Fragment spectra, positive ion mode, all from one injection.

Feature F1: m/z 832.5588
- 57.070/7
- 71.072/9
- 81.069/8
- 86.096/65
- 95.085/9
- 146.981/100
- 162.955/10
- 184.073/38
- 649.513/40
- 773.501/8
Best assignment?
Low-mass fragments fit 95.085 C7H11+, 86.096 C5H12N+, 81.069 C6H9+, 57.070 C4H9+. Retention 885 s.

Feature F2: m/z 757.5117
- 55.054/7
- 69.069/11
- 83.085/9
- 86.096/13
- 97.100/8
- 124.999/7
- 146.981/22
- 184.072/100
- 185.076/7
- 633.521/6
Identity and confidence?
Low-mass fragments fit 97.100 C7H13+, 86.096 C5H12N+, 83.085 C6H11+, 69.069 C5H9+, 55.054 C4H7+. Retention 887 s.

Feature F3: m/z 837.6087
- 60.080/3
- 86.096/16 <C5H12N+>
- 87.099/4
- 124.999/10 <C2H6O4P+>
- 184.073/100 <C5H15NO4P+>
- 185.076/26
- 186.077/14
What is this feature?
Ion formula probably C47H86N2O8P+. Retention 884 s.

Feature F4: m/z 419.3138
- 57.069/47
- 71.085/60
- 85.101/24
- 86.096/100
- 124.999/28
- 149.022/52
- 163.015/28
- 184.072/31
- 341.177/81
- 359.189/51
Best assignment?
Low-mass fragments fit 86.096 C5H12N+, 85.101 C6H13+, 71.085 C5H11+, 57.069 C4H9+. Retention 886 s.

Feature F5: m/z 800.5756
- 86.096/11 <C5H12N+>
- 124.999/7 <C2H6O4P+>
- 184.073/100 <C5H15NO4P+>
- 185.076/13
Annotation?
Ion formula probably C44H83NO9P+. Likely class: Glycerophospholipids. Confidence 0.88. Retention 885 s.

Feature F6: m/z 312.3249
- 55.054/2 <C4H7+>
- 57.069/12 <C4H9+>
- 69.069/3 <C5H9+>
- 71.085/5 <C5H11+>
- 74.059/4 <C3H8NO+>
- 85.100/2 <C6H13+>
- 88.075/16 <C4H10NO+>
- 102.090/9 <C5H12NO+>
- 116.106/3 <C6H14NO+>
- 312.325/100 <C20H42NO+ precursor>
Identity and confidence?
[M+H]+ of C20H41NO; a weak lead is Icosanamide, CCCCCCCCCCCCCCCCCCCC(N)=O or something close to it. Likely class: Fatty Acyls. Confidence 0.53. Retention 883 s.
Chance of each structure for C20H41NO [M+H]+: Icosanamide, CCCCCCCCCCCCCCCCCCCC(N)=O: 35%; something else: 65%

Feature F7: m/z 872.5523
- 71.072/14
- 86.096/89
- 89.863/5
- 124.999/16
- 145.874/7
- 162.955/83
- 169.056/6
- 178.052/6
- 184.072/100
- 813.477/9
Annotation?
Low-mass fragments fit 86.096 C5H12N+. Retention 885 s.

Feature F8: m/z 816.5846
- 55.054/7 <C4H7+>
- 57.069/7 <C4H9+>
- 69.069/9 <C5H9+>
- 83.085/8 <C6H11+>
- 86.096/31 <C5H12N+>
- 97.100/6 <C7H13+>
- 124.999/7
- 146.981/23 <C2H5NaO4P+>
- 184.073/100
- 759.518/5
Which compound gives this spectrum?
Ion formula probably C46H84NNaO7P+. Likely class: Glycerophospholipids. Confidence 0.57. Retention 884 s.

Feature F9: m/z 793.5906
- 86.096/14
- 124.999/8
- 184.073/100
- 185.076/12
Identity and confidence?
Likely the lipid PC O-38:6 (C46H82NO7P, [M+H]+). What was isolated is the M+1 isotope of that ion. Confidence 0.77. Retention 889 s.

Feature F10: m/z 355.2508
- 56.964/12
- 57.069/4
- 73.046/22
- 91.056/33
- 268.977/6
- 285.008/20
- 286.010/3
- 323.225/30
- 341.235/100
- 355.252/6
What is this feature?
Ranked ion formulas (unconfirmed): C18H35N4OS+ 0.32. Retention 886 s.

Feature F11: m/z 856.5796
- 57.069/12 <C4H9+>
- 71.072/9
- 71.085/10 <C5H11+>
- 86.096/62 <C5H12N+>
- 89.059/9
- 95.085/8 <C7H11+>
- 146.981/100 <C2H5NaO4P+>
- 184.072/9
- 674.517/52
- 798.509/10 <C45H76NaO8P+•>
Which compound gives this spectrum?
Likely the lipid PC 40:6 (C48H84NO8P, [M+Na]+). Confidence 0.89. Retention 884 s.

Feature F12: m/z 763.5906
- 60.080/4
- 81.069/4 <C6H9+>
- 86.096/14 <C5H12N+>
- 87.099/5
- 124.999/6 <C2H6O4P+>
- 146.981/15
- 184.073/100 <C5H15NO4P+>
- 185.076/37
- 186.077/24
- 639.494/13
Best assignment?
Ion formula probably C41H84N2O8P+. Confidence 0.68. Retention 888 s.

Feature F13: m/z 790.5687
- 67.054/12 <C5H7+>
- 69.033/11 <C4H5O+>
- 81.069/11 <C6H9+>
- 86.096/57 <C5H12N+>
- 95.085/12 <C7H11+>
- 146.981/100 <C2H5NaO4P+>
- 184.072/41
- 279.267/17
- 607.503/10
- 731.496/18
What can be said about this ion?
Tentatively the lipid PC O-36:4 (C44H82NO7P, [M+Na]+). Confidence 0.53. Retention 886 s.

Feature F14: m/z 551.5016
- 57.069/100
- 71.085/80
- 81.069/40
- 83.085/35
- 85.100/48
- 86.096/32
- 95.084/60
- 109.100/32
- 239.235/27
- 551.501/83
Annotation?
Low-mass fragments fit 109.100 C8H13+, 95.084 C7H11+, 86.096 C5H12N+, 85.100 C6H13+, 83.085 C6H11+, 81.069 C6H9+, 71.085 C5H11+, 57.069 C4H9+. Retention 886 s.

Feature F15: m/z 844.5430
- 57.069/8 <C4H9+>
- 67.054/8 <C5H7+>
- 71.072/13
- 86.096/80 <C5H12N+>
- 91.053/9 <C7H7+>
- 95.084/10 <C7H11+>
- 146.981/63 <C2H5NaO4P+>
- 184.072/21
- 661.477/100
- 785.467/15 <C43H71NaO9P+>
Best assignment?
Likely the lipid PC 38:6;O (C46H80NO9P, [M+Na]+). Confidence 0.74. Retention 884 s.

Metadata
Sample origin: Homo sapiens
Acquired on: Orbitrap Fusion Lumos
Method: C18 HSS T3, positive mode
Group: suite 3 material B
Material: plasma (NIST RM 8231 suite)
Extract: cold ethanol protein precipitation
Project: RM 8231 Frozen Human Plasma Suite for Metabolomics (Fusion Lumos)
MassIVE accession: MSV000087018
